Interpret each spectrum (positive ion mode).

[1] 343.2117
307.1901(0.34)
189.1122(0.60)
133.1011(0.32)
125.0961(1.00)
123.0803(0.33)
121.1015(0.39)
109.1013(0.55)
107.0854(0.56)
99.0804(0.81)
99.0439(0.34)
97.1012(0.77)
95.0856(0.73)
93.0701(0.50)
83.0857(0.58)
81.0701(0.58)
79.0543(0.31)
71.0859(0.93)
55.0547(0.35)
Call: Ion formula probably C18H31O6+. This scan alone may not settle the call. Confidence 0.88. RT = 4.6 min.
Annotated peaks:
- 55.0547 = C4H7+
- 71.0859 = C5H11+
- 79.0543 = C6H7+
- 81.0701 = C6H9+
- 83.0857 = C6H11+
- 93.0701 = C7H9+
- 95.0856 = C7H11+
- 97.1012 = C7H13+
- 99.0439 = C5H7O2+
- 99.0804 = C6H11O+
- 107.0854 = C8H11+
- 109.1013 = C8H13+
- 189.1122 = C9H17O4+
- 307.1901 = C18H27O4+ (loss of 2 H2O)

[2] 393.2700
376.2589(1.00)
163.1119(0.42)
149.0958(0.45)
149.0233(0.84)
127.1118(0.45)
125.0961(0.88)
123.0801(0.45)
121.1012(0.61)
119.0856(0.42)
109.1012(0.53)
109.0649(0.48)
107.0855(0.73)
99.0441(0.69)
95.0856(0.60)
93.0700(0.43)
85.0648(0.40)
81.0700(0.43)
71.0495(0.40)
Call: Fragments with one fitting formula: 163.1119 C11H15O+, 119.0856 C9H11+, 109.1012 C8H13+, 109.0649 C7H9O+, 107.0855 C8H11+, 99.0441 C5H7O2+, 95.0856 C7H11+, 93.0700 C7H9+, 85.0648 C5H9O+, 81.0700 C6H9+, 71.0495 C4H7O+. No formula scored well. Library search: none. RT = 4.7 min

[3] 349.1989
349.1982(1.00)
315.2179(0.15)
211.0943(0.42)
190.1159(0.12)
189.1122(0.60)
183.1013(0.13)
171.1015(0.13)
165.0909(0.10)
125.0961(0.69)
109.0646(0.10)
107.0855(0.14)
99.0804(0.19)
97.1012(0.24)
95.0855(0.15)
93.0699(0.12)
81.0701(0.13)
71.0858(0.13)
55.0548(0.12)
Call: Fragments with one fitting formula: 107.0855 C8H11+, 97.1012 C7H13+, 95.0855 C7H11+, 93.0699 C7H9+, 81.0701 C6H9+, 71.0858 C5H11+, 55.0548 C4H7+. Candidate ion formulas, none certain: C18H30NaO5+ (91% of fragment height). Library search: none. RT = 4.7 min

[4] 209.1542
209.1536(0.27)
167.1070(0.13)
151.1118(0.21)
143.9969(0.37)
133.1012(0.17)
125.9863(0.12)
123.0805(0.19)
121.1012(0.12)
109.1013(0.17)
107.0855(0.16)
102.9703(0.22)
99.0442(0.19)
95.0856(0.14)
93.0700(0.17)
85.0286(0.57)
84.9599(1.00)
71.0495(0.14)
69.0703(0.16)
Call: Ion formula probably C13H21O2+. Confidence 0.86. RT = 4.8 min.
Ranked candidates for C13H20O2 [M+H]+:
- CC(=O)C=CC12OC1(C)CCCC2(C)C: 0.33
- CC1CC=C2C(C)(C)CC(=O)CC2(C)O1: 0.06
- something else: 0.61
Annotated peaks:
- 69.0703 = C5H9+
- 71.0495 = C4H7O+
- 85.0286 = C4H5O2+
- 93.0700 = C7H9+
- 95.0856 = C7H11+
- 99.0442 = C5H7O2+
- 107.0855 = C8H11+
- 109.1013 = C8H13+
- 151.1118 = C10H15O+ (loss of C3H6O)
- 167.1070 = C10H15O2+ (loss of C3H6)
- 209.1536 = precursor

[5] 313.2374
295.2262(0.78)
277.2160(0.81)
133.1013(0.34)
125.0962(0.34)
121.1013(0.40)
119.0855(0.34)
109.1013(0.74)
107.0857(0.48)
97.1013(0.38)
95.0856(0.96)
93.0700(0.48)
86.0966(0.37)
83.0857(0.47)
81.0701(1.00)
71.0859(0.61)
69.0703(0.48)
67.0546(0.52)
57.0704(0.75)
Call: Precursor loses H2O to 295.2262, 2 H2O to 277.2160. Fragments with one fitting formula: 109.1013 C8H13+, 107.0857 C8H11+, 97.1013 C7H13+, 95.0856 C7H11+, 93.0700 C7H9+, 86.0966 C5H12N+, 83.0857 C6H11+, 81.0701 C6H9+, 71.0859 C5H11+, 69.0703 C5H9+, 67.0546 C5H7+, 57.0704 C4H9+. No formula scored well. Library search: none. RT = 5.0 min

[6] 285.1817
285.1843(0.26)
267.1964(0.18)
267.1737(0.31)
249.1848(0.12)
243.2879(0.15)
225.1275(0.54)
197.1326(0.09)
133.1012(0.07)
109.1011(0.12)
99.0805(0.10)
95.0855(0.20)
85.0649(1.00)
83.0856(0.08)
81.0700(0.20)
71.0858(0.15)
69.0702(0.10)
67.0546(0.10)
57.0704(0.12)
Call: Fragments with one fitting formula: 109.1011 C8H13+, 99.0805 C6H11O+, 95.0855 C7H11+, 85.0649 C5H9O+, 83.0856 C6H11+, 81.0700 C6H9+, 71.0858 C5H11+, 69.0702 C5H9+, 67.0546 C5H7+, 57.0704 C4H9+. No formula scored well. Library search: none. RT = 5.0 min

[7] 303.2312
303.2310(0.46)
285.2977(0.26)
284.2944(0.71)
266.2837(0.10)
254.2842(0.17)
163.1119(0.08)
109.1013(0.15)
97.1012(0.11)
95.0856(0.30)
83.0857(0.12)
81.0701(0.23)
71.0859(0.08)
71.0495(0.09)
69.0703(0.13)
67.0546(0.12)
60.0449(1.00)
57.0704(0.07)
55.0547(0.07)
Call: Ion formula probably C20H31O2+. Much of the strong signal is not assigned to this ion. RT = 5.1 min

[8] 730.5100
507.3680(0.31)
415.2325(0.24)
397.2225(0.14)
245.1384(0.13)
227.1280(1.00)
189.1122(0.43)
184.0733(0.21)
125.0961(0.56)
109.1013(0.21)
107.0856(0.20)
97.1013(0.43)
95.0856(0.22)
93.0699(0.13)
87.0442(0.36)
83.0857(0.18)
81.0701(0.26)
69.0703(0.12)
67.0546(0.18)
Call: Ion formula probably C39H72NO11+. RT = 5.5 min.
Annotated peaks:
- 67.0546 = C5H7+
- 69.0703 = C5H9+
- 81.0701 = C6H9+
- 83.0857 = C6H11+
- 87.0442 = C4H7O2+
- 93.0699 = C7H9+
- 95.0856 = C7H11+
- 97.1013 = C7H13+
- 107.0856 = C8H11+
- 109.1013 = C8H13+
- 184.0733 = C9H12O4+•
- 189.1122 = C9H17O4+
- 227.1280 = C12H19O4+
- 245.1384 = C12H21O5+
- 397.2225 = C21H33O7+
- 415.2325 = C21H35O8+
- 507.3680 = C30H51O6+

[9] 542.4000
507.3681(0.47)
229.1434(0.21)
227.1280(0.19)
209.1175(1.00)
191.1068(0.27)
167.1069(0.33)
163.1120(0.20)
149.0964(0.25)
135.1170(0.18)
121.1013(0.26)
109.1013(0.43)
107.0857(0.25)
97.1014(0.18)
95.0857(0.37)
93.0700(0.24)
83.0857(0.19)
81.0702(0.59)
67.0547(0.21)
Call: Fragments with one fitting formula: 163.1120 C11H15O+, 149.0964 C10H13O+, 135.1170 C10H15+, 109.1013 C8H13+, 107.0857 C8H11+, 97.1014 C7H13+, 95.0857 C7H11+, 93.0700 C7H9+, 83.0857 C6H11+, 81.0702 C6H9+, 67.0547 C5H7+. No formula scored well. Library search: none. RT = 5.6 min

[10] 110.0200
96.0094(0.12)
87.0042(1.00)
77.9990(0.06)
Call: Reads as magnesium adduct ion (MgC2H4N3O+). This scan alone may not settle the call. Confidence 0.90. RT = 5.6 min

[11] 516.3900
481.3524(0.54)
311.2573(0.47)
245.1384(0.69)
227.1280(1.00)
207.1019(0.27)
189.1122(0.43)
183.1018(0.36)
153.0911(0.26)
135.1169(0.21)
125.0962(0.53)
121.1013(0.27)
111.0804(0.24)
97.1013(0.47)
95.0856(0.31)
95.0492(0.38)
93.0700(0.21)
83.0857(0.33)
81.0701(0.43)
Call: Ion formula probably C28H54NO7+. RT = 5.7 min.
Annotated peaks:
- 81.0701 = C6H9+
- 83.0857 = C6H11+
- 93.0700 = C7H9+
- 95.0492 = C6H7O+
- 95.0856 = C7H11+
- 97.1013 = C7H13+
- 111.0804 = C7H11O+
- 135.1169 = C10H15+
- 153.0911 = C9H13O2+
- 183.1018 = C10H15O3+
- 189.1122 = C9H17O4+
- 207.1019 = C12H15O3+
- 227.1280 = C12H19O4+
- 245.1384 = C12H21O5+
- 311.2573 = C19H35O3+
- 481.3524 = C28H49O6+ (loss of H2O + NH3)

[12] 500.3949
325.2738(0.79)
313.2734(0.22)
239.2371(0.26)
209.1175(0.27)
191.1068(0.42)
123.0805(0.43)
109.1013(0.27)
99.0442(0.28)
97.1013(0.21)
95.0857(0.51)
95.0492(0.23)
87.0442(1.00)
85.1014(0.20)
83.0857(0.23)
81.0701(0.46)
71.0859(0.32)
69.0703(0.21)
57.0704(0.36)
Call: Ion formula probably C28H54NO6+. Confidence 0.62. RT = 5.8 min.
Annotated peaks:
- 57.0704 = C4H9+
- 69.0703 = C5H9+
- 71.0859 = C5H11+
- 81.0701 = C6H9+
- 83.0857 = C6H11+
- 85.1014 = C6H13+
- 87.0442 = C4H7O2+
- 95.0492 = C6H7O+
- 95.0857 = C7H11+
- 97.1013 = C7H13+
- 99.0442 = C5H7O2+
- 109.1013 = C8H13+
- 191.1068 = C12H15O2+
- 209.1175 = C12H17O3+
- 239.2371 = C16H31O+
- 313.2734 = C19H37O3+
- 325.2738 = C20H37O3+

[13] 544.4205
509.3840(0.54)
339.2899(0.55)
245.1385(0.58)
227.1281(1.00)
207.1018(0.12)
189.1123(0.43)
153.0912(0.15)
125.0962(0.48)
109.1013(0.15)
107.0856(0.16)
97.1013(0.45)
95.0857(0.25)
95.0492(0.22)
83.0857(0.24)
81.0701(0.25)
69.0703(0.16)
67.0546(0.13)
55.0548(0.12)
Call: Ion formula probably C30H58NO7+. RT = 5.8 min.
Annotated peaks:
- 55.0548 = C4H7+
- 67.0546 = C5H7+
- 69.0703 = C5H9+
- 81.0701 = C6H9+
- 83.0857 = C6H11+
- 95.0492 = C6H7O+
- 95.0857 = C7H11+
- 97.1013 = C7H13+
- 107.0856 = C8H11+
- 109.1013 = C8H13+
- 153.0912 = C9H13O2+
- 189.1123 = C9H17O4+
- 207.1018 = C12H15O3+
- 227.1281 = C12H19O4+
- 245.1385 = C12H21O5+
- 339.2899 = C21H39O3+
- 509.3840 = C30H53O6+ (loss of H2O + NH3)

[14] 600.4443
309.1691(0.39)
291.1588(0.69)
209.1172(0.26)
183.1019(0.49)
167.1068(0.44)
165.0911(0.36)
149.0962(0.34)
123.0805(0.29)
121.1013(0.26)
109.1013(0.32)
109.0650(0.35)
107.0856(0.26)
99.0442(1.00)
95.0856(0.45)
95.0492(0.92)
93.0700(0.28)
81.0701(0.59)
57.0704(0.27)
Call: Likely formula C33H58O8 ([M+NH4]+, ion C33H62NO8+). Confidence 0.80. RT = 5.8 min.
Annotated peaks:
- 57.0704 = C4H9+
- 81.0701 = C6H9+
- 93.0700 = C7H9+
- 95.0492 = C6H7O+
- 95.0856 = C7H11+
- 99.0442 = C5H7O2+
- 107.0856 = C8H11+
- 109.0650 = C7H9O+
- 109.1013 = C8H13+
- 149.0962 = C10H13O+
- 165.0911 = C10H13O2+
- 167.1068 = C10H15O2+
- 183.1019 = C10H15O3+
- 209.1172 = C12H17O3+
- 291.1588 = C17H23O4+
- 309.1691 = C17H25O5+

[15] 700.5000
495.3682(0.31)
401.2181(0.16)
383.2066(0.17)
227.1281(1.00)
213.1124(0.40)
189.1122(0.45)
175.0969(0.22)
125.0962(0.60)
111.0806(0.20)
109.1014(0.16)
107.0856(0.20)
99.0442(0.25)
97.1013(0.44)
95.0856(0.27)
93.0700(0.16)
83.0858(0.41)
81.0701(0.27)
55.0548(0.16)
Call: Ion formula probably C38H70NO10+. RT = 5.9 min.
Annotated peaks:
- 55.0548 = C4H7+
- 81.0701 = C6H9+
- 83.0858 = C6H11+
- 93.0700 = C7H9+
- 95.0856 = C7H11+
- 97.1013 = C7H13+
- 99.0442 = C5H7O2+
- 107.0856 = C8H11+
- 109.1014 = C8H13+
- 111.0806 = C7H11O+
- 175.0969 = C8H15O4+
- 189.1122 = C9H17O4+
- 213.1124 = C11H17O4+
- 227.1281 = C12H19O4+
- 383.2066 = C20H31O7+
- 401.2181 = C20H33O8+
- 495.3682 = C29H51O6+

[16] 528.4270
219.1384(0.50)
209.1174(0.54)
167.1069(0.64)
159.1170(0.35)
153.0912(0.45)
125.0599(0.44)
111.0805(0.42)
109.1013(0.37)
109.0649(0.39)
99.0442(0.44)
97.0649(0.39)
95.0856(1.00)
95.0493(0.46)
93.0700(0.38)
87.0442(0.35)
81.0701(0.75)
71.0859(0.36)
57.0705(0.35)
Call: Ion formula probably C30H58NO6+. Confidence 0.75. RT = 5.9 min.
Annotated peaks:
- 57.0705 = C4H9+
- 71.0859 = C5H11+
- 81.0701 = C6H9+
- 87.0442 = C4H7O2+
- 93.0700 = C7H9+
- 95.0493 = C6H7O+
- 95.0856 = C7H11+
- 97.0649 = C6H9O+
- 99.0442 = C5H7O2+
- 109.0649 = C7H9O+
- 109.1013 = C8H13+
- 111.0805 = C7H11O+
- 125.0599 = C7H9O2+
- 153.0912 = C9H13O2+
- 159.1170 = C12H15+
- 167.1069 = C10H15O2+
- 209.1174 = C12H17O3+
- 219.1384 = C14H19O2+

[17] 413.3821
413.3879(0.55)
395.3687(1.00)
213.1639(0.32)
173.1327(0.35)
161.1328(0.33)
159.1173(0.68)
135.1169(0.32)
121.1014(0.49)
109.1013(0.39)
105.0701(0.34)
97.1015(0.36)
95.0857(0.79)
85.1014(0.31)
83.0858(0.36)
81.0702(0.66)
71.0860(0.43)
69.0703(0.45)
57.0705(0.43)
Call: Fragments with one fitting formula: 173.1327 C13H17+, 161.1328 C12H17+, 159.1173 C12H15+, 135.1169 C10H15+, 109.1013 C8H13+, 105.0701 C8H9+, 97.1015 C7H13+, 95.0857 C7H11+, 85.1014 C6H13+, 83.0858 C6H11+, 81.0702 C6H9+, 71.0860 C5H11+, 69.0703 C5H9+, 57.0705 C4H9+. No formula scored well. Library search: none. RT = 6.0 min

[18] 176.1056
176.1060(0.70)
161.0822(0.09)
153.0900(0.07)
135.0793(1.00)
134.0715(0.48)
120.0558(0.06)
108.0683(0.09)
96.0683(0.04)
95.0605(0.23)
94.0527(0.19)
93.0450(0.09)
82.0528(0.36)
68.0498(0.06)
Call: Fragments with one fitting formula: 68.0498 C4H6N+. No formula scored well. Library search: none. RT = 6.1 min

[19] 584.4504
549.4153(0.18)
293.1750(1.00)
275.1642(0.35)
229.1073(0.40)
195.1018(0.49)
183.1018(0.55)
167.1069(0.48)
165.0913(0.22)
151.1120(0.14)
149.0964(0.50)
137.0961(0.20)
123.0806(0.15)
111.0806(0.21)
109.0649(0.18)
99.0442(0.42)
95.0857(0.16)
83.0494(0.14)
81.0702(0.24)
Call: Ion formula probably C33H62NO7+. Confidence 0.58. RT = 6.1 min.
Annotated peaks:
- 81.0702 = C6H9+
- 83.0494 = C5H7O+
- 95.0857 = C7H11+
- 99.0442 = C5H7O2+
- 109.0649 = C7H9O+
- 111.0806 = C7H11O+
- 137.0961 = C9H13O+
- 149.0964 = C10H13O+
- 151.1120 = C10H15O+
- 165.0913 = C10H13O2+
- 167.1069 = C10H15O2+
- 183.1018 = C10H15O3+
- 195.1018 = C11H15O3+
- 229.1073 = C11H17O5+
- 275.1642 = C17H23O3+
- 293.1750 = C17H25O4+
- 549.4153 = C33H57O6+ (loss of H2O + NH3)

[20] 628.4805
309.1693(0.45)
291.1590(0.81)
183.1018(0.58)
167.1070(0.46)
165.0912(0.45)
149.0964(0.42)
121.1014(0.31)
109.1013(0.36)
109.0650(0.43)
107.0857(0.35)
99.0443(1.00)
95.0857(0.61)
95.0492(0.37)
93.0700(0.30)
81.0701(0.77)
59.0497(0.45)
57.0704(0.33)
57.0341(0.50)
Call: Ion formula probably C35H66NO8+. Confidence 0.64. RT = 6.1 min.
Annotated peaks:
- 57.0341 = C3H5O+
- 57.0704 = C4H9+
- 59.0497 = C3H7O+
- 81.0701 = C6H9+
- 93.0700 = C7H9+
- 95.0492 = C6H7O+
- 95.0857 = C7H11+
- 99.0443 = C5H7O2+
- 107.0857 = C8H11+
- 109.0650 = C7H9O+
- 109.1013 = C8H13+
- 149.0964 = C10H13O+
- 165.0912 = C10H13O2+
- 167.1070 = C10H15O2+
- 183.1018 = C10H15O3+
- 291.1590 = C17H23O4+
- 309.1693 = C17H25O5+

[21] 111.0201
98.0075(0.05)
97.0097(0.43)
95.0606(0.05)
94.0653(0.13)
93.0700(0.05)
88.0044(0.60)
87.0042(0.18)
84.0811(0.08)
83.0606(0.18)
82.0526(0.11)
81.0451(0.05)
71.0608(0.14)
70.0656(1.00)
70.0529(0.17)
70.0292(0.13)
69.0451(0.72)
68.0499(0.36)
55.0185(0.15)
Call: Fragments with one fitting formula: 55.0185 C3H3O+. No formula scored well. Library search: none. RT = 6.2 min

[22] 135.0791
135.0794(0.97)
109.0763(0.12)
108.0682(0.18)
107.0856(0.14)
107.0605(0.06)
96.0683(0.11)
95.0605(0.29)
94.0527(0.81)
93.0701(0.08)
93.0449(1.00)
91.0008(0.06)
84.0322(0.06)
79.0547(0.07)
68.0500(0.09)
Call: Precursor loses HCN to 108.0682. Fragments with one fitting formula: 107.0856 C8H11+, 107.0605 C6H7N2+, 95.0605 C5H7N2+, 93.0701 C7H9+, 93.0449 C5H5N2+, 79.0547 C6H7+, 68.0500 C4H6N+. No formula scored well. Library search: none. RT = 6.2 min

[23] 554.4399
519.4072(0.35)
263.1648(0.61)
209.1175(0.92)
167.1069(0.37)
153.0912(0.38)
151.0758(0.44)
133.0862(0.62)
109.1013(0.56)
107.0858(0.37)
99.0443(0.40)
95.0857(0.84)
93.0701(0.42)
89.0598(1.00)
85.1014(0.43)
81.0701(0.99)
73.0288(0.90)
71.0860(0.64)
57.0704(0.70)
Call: Ion formula probably C32H60NO6+. This ion alone may not settle the call. Confidence 0.61. RT = 6.2 min.
Annotated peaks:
- 57.0704 = C4H9+
- 71.0860 = C5H11+
- 73.0288 = C3H5O2+
- 81.0701 = C6H9+
- 85.1014 = C6H13+
- 93.0701 = C7H9+
- 95.0857 = C7H11+
- 99.0443 = C5H7O2+
- 107.0858 = C8H11+
- 109.1013 = C8H13+
- 151.0758 = C9H11O2+
- 153.0912 = C9H13O2+
- 167.1069 = C10H15O2+
- 209.1175 = C12H17O3+
- 263.1648 = C16H23O3+
- 519.4072 = C32H55O5+ (loss of H2O + NH3)

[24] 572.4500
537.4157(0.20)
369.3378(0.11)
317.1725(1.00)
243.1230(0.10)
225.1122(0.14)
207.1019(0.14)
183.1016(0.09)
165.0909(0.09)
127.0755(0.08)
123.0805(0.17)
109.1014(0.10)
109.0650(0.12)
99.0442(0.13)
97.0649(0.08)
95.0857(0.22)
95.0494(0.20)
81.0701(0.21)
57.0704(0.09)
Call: Likely formula C32H58O7 ([M+NH4]+, ion C32H62NO7+). This scan alone may not settle the call. Confidence 0.86. RT = 6.2 min.
Annotated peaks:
- 57.0704 = C4H9+
- 81.0701 = C6H9+
- 95.0494 = C6H7O+
- 95.0857 = C7H11+
- 97.0649 = C6H9O+
- 99.0442 = C5H7O2+
- 109.0650 = C7H9O+
- 109.1014 = C8H13+
- 127.0755 = C7H11O2+
- 165.0909 = C10H13O2+
- 183.1016 = C10H15O3+
- 207.1019 = C12H15O3+
- 225.1122 = C12H17O4+
- 243.1230 = C12H19O5+
- 369.3378 = C23H45O3+
- 537.4157 = C32H57O6+ (loss of H2O + NH3)

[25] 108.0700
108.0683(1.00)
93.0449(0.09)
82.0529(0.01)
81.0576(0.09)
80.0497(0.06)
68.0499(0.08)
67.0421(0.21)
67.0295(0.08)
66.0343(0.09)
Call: Fragments with one fitting formula: 93.0449 C5H5N2+, 80.0497 C5H6N+, 68.0499 C4H6N+, 67.0295 C3H3N2+, 66.0343 C4H4N+. No formula scored well. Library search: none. RT = 6.2 min

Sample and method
Organism: Homo sapiens
Acquired on: Q Exactive
Preparation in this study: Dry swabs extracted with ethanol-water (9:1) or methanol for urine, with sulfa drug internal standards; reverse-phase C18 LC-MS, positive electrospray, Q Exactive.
Clinical group: healthy
Material: anal region
Extract: ethanol-water (9:1)
Method: C18 positive ESI, Q Exactive
Project: Amerindians UrbanizationGradient
Accession: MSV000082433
